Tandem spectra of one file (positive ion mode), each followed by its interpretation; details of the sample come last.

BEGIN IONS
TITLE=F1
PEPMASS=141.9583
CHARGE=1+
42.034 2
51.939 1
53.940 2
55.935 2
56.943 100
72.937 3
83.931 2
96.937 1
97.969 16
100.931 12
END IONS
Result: Likely inorganic or metal-containing ion. (p = 0.80). Elutes at 9.3 min.

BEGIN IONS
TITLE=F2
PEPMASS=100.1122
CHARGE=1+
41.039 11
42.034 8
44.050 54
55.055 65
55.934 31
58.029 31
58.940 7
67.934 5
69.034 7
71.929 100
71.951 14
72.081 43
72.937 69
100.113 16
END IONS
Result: C6H14N+; most likely C6H13N as [M+H]+. No structure assigned. Some main peaks are unassigned, so the spectrum may be mixed. Elutes at 9.4 min.

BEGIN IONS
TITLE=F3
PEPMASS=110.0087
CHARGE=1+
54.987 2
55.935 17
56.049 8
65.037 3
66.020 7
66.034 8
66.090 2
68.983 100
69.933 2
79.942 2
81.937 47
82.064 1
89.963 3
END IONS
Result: Likely inorganic or metal-containing ion. (p = 0.80). Elutes at 9.5 min.

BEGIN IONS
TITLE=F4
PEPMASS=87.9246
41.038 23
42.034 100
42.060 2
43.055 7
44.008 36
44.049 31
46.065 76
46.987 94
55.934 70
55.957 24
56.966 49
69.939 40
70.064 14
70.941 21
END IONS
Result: No confident match or formula. Elutes at 9.5 min.

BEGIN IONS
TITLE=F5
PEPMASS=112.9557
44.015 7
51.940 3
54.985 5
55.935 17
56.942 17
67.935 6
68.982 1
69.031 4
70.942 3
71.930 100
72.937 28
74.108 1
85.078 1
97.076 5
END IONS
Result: Likely inorganic or metal-containing ion. (p = 0.80). Elutes at 9.5 min.

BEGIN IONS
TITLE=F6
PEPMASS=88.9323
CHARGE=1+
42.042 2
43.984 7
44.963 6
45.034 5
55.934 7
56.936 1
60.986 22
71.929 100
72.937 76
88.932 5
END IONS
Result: Likely inorganic or metal-containing ion. (p = 0.80). Elutes at 9.7 min.

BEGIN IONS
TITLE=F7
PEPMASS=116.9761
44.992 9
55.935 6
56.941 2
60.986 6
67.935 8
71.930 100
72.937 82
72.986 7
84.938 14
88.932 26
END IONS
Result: Likely inorganic or metal-containing ion. (p = 0.80). Elutes at 9.7 min.

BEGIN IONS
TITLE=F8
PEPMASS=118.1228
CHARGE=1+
44.050 66 C2H6N+ (loss of C4H10O)
45.034 21 C2H5O+ (loss of C4H11N)
46.065 7 C2H8N+ (loss of C4H8O)
46.988 3
58.065 72 C3H8N+ (loss of C3H8O)
59.073 100
71.928 3
72.081 44 C4H10N+ (loss of C2H6O)
72.935 6
73.938 7
74.097 17 C4H12N+ (loss of C2H4O)
88.015 4
100.112 38 C6H14N+ (loss of H2O)
118.122 11 C6H16NO+ precursor
END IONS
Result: [M+H]+ of C6H15NO, probably N,N-Diethylethanolamine, CCN(CC)CCO. Likely class: Organonitrogen compounds. (p = 0.80). Elutes at 9.7 min.
Chance of each structure for C6H15NO [M+H]+: N,N-Diethylethanolamine, CCN(CC)CCO (80%) | something else (20%)

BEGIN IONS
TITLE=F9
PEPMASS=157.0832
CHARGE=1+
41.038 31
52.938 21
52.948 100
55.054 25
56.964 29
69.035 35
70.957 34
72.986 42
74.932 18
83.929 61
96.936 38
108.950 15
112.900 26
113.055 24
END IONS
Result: Likely inorganic or metal-containing ion. A better scan would help confirm this. (p = 0.78). Elutes at 9.8 min.

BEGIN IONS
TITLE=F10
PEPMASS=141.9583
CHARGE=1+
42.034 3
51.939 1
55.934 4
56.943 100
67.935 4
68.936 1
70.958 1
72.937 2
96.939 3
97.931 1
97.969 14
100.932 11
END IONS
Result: Likely inorganic or metal-containing ion. (p = 0.80). Elutes at 9.9 min.

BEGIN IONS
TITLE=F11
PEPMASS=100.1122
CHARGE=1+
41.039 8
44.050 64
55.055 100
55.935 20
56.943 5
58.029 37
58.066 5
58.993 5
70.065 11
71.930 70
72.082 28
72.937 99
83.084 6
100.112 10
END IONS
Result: C6H14N+; most likely C6H13N as [M+H]+. No structure assigned. Elutes at 10.0 min.

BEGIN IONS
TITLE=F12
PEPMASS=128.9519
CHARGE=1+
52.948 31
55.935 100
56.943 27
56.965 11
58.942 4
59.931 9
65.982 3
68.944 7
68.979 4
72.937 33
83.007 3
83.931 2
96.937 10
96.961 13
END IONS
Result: Likely inorganic or metal-containing ion. (p = 0.80). Elutes at 10.1 min.

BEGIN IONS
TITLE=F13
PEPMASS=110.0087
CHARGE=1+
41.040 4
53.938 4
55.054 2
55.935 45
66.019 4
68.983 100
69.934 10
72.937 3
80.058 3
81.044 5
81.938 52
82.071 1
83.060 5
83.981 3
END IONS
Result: Likely inorganic or metal-containing ion. (p = 0.80). Elutes at 10.1 min.

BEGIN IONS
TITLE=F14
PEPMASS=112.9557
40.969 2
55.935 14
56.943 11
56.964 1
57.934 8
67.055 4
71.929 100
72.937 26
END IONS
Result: Likely inorganic or metal-containing ion. (p = 0.80). Elutes at 10.1 min.

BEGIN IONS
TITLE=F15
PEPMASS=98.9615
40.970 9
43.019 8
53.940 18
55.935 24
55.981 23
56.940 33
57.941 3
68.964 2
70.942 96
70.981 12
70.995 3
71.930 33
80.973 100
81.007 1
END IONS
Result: Likely inorganic or metal-containing ion. (p = 0.80). Elutes at 10.2 min.

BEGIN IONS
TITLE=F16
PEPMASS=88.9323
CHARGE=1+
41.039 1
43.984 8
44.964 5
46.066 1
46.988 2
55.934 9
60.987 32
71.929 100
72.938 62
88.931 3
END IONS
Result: Likely inorganic or metal-containing ion. (p = 0.80). Elutes at 10.2 min.

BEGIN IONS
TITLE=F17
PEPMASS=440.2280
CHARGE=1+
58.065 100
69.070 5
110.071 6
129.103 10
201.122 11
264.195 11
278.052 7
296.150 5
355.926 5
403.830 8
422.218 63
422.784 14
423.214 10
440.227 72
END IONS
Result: Precursor loses H2O to 422.218, C6H8O6 to 264.195. Fragments with one fitting formula: 129.103 C6H13N2O+, 110.071 C5H8N3+, 69.070 C5H9+, 58.065 C3H8N+. Candidate ion formulas, none certain: C23H30N5O4+ (score 0.27, explains 58%). Elutes at 10.2 min.

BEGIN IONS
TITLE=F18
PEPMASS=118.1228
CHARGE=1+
44.050 56 C2H6N+ (loss of C4H10O)
45.034 27 C2H5O+ (loss of C4H11N)
46.066 8 C2H8N+ (loss of C4H8O)
58.065 65 C3H8N+ (loss of C3H8O)
59.073 100
67.934 2
68.934 3
71.928 3
72.081 38 C4H10N+ (loss of C2H6O)
72.937 10
73.938 6
74.097 15 C4H12N+ (loss of C2H4O)
100.112 30 C6H14N+ (loss of H2O)
118.122 20 C6H16NO+ precursor
END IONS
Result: [M+H]+ of C6H15NO, probably N,N-Diethylethanolamine, CCN(CC)CCO. Likely class: Organonitrogen compounds. (p = 0.80). Elutes at 10.3 min.
Chance of each structure for C6H15NO [M+H]+: N,N-Diethylethanolamine, CCN(CC)CCO (80%) | something else (20%)

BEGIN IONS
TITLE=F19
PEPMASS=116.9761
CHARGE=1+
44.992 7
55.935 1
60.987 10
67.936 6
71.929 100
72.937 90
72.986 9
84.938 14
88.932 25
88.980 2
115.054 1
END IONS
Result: Likely inorganic or metal-containing ion. (p = 0.80). Elutes at 10.3 min.

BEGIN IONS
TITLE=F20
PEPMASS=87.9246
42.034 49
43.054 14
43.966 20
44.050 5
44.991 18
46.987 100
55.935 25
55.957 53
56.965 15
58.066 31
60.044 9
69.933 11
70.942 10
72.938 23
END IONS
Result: Likely inorganic or metal-containing ion. (p = 0.80). Elutes at 10.4 min.

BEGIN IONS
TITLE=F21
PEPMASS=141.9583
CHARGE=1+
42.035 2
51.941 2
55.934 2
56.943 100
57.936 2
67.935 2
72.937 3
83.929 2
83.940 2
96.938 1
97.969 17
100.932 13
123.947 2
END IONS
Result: Likely inorganic or metal-containing ion. (p = 0.80). Elutes at 10.4 min.

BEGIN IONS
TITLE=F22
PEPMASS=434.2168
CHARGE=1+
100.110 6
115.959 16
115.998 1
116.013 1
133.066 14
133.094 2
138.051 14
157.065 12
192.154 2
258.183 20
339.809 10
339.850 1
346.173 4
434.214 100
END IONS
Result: The ion is C23H32NO7+. A better scan would help confirm this. Elutes at 10.4 min.

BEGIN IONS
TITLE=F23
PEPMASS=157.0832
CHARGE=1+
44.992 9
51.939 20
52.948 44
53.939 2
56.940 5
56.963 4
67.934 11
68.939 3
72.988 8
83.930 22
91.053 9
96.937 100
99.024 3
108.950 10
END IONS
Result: Likely inorganic or metal-containing ion. (p = 0.80). Elutes at 10.5 min.

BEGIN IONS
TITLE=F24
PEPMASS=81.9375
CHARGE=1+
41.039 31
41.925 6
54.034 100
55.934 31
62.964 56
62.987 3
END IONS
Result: Unassigned. Elutes at 10.6 min.

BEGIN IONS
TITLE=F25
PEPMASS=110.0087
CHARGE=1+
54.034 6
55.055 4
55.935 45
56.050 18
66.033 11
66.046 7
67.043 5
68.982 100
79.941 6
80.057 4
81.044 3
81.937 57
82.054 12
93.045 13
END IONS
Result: Likely inorganic or metal-containing ion. (p = 0.80). Elutes at 10.6 min.

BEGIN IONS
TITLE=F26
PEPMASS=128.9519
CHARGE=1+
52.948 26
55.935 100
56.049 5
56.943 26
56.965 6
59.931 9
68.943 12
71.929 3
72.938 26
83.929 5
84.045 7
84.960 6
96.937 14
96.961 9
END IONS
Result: Likely inorganic or metal-containing ion. (p = 0.80). Elutes at 10.6 min.

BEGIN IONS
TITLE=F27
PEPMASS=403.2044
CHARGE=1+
60.056 4
70.066 5
112.086 7
158.092 4 C6H12N3O2+
175.118 19 C6H15N4O2+
229.091 4
272.133 4 C8H16N8O3+•
282.123 3
310.111 3
352.126 5
368.168 6 C14H22N7O5+ (loss of H2O + NH3)
369.149 4
386.176 18 C14H24N7O6+ (loss of NH3)
403.204 100 C14H27N8O6+ precursor
END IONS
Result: Tentatively Asn-Asn-Arg, NC(=O)CC(N)C(=O)NC(CC(N)=O)C(=O)NC(CCCN=C(N)N)C(=O)O or a related isomer (C14H26N8O6, [M+H]+). Likely class: Polypeptides. (p = 0.57). Elutes at 10.7 min.
Chance of each structure for C14H26N8O6 [M+H]+: Asn-Asn-Arg, NC(=O)CC(N)C(=O)NC(CC(N)=O)C(=O)NC(CCCN=C(N)N)C(=O)O (57%) | something else (43%)

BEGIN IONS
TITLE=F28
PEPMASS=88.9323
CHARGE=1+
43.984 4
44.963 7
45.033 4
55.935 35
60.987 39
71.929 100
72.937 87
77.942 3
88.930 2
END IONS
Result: Likely inorganic or metal-containing ion. (p = 0.80). Elutes at 10.8 min.

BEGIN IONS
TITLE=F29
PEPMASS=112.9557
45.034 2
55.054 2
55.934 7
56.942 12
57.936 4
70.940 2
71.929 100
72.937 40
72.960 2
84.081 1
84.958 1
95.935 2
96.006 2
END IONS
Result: Likely inorganic or metal-containing ion. (p = 0.80). Elutes at 10.8 min.

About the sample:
Organism or sample type: Homo sapiens
Mass spectrometer: 6545 Q-TOF LC/MS
Project: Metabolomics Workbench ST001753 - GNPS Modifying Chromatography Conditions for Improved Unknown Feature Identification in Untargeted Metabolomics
